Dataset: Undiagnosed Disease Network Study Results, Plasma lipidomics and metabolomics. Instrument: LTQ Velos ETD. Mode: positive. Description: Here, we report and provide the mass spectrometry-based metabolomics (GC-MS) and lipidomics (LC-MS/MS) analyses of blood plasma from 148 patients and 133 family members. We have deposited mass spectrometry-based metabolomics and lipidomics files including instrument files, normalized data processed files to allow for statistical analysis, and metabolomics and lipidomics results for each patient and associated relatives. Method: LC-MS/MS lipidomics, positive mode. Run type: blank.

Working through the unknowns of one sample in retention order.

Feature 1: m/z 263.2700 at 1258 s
245.2256 (2), 245.1528 (3), 146.1540 (2), 132.1382 (100, C7H18NO+), 104.9921 (6)
Annotation?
Ion formula probably C14H35N2O2+.

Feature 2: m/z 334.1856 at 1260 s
316.1835 (31), 241.2741 (17), 215.1278 (100, C11H19O4+), 169.0854 (25, C9H13O3+), 157.0879 (15, C11H11N+•), 131.0705 (27, C6H11O3+), 125.0602 (18, C7H9O2+), 123.0809 (38, C8H11O+), 113.0593 (37, C6H9O2+), 111.0803 (20, C7H11O+), 101.0592 (31, C5H9O2+), 99.0437 (54, C5H7O2+), 97.0646 (58, C6H9O+), 95.0854 (15, C7H11+), 91.0541 (15, C7H7+)
What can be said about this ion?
Ion formula probably C15H28NO7+. The call may need more than this one scan.

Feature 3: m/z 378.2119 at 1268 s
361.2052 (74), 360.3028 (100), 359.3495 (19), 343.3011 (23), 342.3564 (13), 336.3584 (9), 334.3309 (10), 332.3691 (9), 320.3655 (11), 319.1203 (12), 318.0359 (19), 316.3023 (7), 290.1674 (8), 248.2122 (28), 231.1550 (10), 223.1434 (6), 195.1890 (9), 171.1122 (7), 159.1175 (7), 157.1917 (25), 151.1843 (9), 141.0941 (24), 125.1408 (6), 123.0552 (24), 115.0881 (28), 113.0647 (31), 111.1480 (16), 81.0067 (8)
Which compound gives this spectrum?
Ion formula probably C17H32NO8+. A better scan would help confirm this.

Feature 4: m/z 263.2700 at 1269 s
245.2262 (2), 245.1525 (3), 132.1383 (100, C7H18NO+), 104.9921 (6)
Annotation?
Ion formula probably C14H35N2O2+.

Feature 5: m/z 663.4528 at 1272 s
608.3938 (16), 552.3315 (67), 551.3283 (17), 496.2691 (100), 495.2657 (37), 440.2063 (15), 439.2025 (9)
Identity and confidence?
Likely Tris(2,4-di-tert-butylphenyl)phosphate, CC(C)(C)c1ccc(OP(=O)(Oc2ccc(C(C)(C)C)cc2C(C)(C)C)Oc2ccc(C(C)(C)C)cc2C(C)(C)C)c(C(C)(C)C)c1 (C42H63O4P, [M+H]+).

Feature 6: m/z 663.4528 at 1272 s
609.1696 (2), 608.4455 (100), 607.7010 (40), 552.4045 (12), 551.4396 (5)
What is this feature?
Ion formula C42H64O4P+; adduct and structure open. A better scan would help confirm this. Much of the strong signal is not assigned to this ion.

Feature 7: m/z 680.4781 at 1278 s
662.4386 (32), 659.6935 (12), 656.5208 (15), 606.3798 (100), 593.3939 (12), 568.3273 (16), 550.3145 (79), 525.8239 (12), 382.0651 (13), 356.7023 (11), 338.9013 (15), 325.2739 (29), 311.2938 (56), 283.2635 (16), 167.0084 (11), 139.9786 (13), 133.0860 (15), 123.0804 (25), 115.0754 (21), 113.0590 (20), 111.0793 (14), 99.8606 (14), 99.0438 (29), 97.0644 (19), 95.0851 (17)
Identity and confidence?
Ion formula probably C42H67NO4P+. Another ion of the same compound would help confirm this.

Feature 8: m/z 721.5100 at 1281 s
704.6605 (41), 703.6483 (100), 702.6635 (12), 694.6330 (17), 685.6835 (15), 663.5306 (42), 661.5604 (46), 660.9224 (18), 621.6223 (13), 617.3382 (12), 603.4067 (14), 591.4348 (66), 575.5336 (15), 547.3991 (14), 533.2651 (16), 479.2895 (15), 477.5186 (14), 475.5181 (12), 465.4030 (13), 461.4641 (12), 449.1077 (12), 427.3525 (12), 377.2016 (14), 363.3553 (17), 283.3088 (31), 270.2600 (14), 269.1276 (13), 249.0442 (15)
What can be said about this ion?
Ion formula probably C38H73O12+. A better scan would help confirm this.

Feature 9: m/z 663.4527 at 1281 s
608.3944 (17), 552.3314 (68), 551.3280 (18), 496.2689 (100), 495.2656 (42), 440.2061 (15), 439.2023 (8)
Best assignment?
Likely Tris(2,4-di-tert-butylphenyl)phosphate, CC(C)(C)c1ccc(OP(=O)(Oc2ccc(C(C)(C)C)cc2C(C)(C)C)Oc2ccc(C(C)(C)C)cc2C(C)(C)C)c(C(C)(C)C)c1 (C42H63O4P, [M+H]+).

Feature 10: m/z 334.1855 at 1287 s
320.2437 (17), 320.0367 (15), 316.1877 (27), 281.8282 (17), 260.8643 (14), 215.1274 (100, C11H19O4+), 213.8324 (17), 169.0857 (28, C9H13O3+), 166.9093 (18), 157.0852 (18, C8H13O3+), 149.0601 (19, C9H9O2+), 146.9879 (19), 131.0703 (33, C6H11O3+), 127.0753 (21, C7H11O2+), 123.0798 (21, C8H11O+), 118.9630 (14), 115.0753 (33, C6H11O2+), 113.0592 (40, C6H9O2+), 109.0645 (18, C7H9O+), 101.0596 (49, C5H9O2+), 101.0163 (16), 99.0437 (58, C5H7O2+), 97.0643 (61, C6H9O+), 91.1036 (15)
What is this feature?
Ion formula probably C15H28NO7+. The call may need more than this one scan.

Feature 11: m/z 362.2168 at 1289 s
358.7511 (11), 344.2701 (13), 319.8277 (14), 319.1356 (17), 318.3322 (12), 305.9831 (14), 302.1724 (16), 274.2696 (13), 250.1989 (12), 243.1575 (25, C13H23O4+), 231.0060 (12), 230.2491 (14, C14H32NO+), 210.9545 (13), 157.0856 (34, C8H13O3+), 135.0795 (14, C9H11O+), 133.1417 (22), 132.1383 (69), 123.1177 (17, C9H15+), 123.0801 (33, C8H11O+), 115.0751 (47, C6H11O2+), 113.0593 (62, C6H9O2+), 111.0798 (16, C7H11O+), 109.0999 (22), 102.0882 (13), 101.0594 (46, C5H9O2+), 99.0437 (100, C5H7O2+), 97.0644 (82, C6H9O+), 95.0851 (29, C7H11+)
What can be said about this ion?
Ion formula C17H32NO7+; adduct and structure open. A better scan would help confirm this.

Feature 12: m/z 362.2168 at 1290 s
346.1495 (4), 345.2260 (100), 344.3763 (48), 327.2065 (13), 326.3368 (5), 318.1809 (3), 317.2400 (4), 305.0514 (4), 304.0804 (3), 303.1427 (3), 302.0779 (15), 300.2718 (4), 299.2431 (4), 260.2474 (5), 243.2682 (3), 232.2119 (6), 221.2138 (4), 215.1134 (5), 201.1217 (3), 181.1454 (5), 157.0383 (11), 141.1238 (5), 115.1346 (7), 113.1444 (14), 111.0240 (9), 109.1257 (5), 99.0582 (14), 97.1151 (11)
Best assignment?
Ion formula C17H32NO7+; adduct and structure open. A better scan would help confirm this.

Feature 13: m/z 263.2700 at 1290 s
245.2261 (2), 245.1535 (3), 132.1381 (100, C7H18NO+), 104.9920 (6)
Which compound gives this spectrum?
Ion formula probably C14H35N2O2+.

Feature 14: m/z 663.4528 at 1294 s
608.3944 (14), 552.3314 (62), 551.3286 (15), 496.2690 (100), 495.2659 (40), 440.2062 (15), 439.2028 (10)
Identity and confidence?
Likely Tris(2,4-di-tert-butylphenyl)phosphate, CC(C)(C)c1ccc(OP(=O)(Oc2ccc(C(C)(C)C)cc2C(C)(C)C)Oc2ccc(C(C)(C)C)cc2C(C)(C)C)c(C(C)(C)C)c1 (C42H63O4P, [M+H]+).

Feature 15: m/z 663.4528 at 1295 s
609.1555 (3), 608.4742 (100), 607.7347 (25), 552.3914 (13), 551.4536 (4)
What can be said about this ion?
Ion formula C42H64O4P+; adduct and structure open. A better scan would help confirm this.

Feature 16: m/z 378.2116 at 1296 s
286.7946 (22), 227.0259 (24), 195.1570 (24), 182.8161 (20), 179.7867 (20), 142.0987 (31), 141.0906 (74, C8H13O2+), 123.0802 (58, C8H11O+), 115.0754 (58, C6H11O2+), 113.0597 (45, C6H9O2+), 111.0808 (28, C7H11O+), 101.0593 (33, C5H9O2+), 99.0435 (100, C5H7O2+), 97.0645 (81, C6H9O+)
Identity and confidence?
Ion formula probably C17H32NO8+. A better scan would help confirm this.

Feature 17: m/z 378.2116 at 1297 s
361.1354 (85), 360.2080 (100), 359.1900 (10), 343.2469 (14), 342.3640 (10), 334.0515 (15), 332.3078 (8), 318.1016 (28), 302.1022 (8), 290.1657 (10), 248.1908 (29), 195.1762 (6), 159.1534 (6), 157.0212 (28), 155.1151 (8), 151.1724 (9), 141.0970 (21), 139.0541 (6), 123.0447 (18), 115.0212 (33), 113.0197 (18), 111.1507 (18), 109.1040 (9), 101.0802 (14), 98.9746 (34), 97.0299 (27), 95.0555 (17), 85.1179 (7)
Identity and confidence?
Ion formula probably C17H32NO8+. A better scan would help confirm this.

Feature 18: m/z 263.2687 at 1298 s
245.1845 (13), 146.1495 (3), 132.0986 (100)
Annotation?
Ion formula probably C14H35N2O2+. A better scan would help confirm this. Much of the strong signal is not assigned to this ion.

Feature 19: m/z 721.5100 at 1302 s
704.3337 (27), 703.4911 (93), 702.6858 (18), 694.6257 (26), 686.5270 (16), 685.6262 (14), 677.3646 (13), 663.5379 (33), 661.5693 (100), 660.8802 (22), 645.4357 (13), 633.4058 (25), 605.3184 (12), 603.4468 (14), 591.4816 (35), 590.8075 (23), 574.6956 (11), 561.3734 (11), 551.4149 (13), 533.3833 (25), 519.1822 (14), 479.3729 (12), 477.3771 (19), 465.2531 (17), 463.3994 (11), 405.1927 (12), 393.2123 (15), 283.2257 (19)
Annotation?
Ion formula probably C38H73O12+. A better scan would help confirm this.
